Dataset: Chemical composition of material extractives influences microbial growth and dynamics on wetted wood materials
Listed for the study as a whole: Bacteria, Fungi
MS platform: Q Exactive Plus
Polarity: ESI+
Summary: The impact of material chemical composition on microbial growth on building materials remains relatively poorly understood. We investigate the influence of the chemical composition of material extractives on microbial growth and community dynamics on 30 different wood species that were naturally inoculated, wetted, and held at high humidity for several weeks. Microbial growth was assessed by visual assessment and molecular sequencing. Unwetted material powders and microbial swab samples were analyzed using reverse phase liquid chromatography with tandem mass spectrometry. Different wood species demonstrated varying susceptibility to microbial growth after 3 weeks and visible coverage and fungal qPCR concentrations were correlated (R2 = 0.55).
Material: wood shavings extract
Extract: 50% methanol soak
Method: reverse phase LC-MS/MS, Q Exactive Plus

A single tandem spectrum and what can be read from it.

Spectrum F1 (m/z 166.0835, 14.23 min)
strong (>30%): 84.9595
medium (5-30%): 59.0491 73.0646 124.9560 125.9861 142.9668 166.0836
Ion formula probably C7H13NNaO2+. Another ion of the same compound would help confirm this. Much of the strong signal is not assigned to this ion.
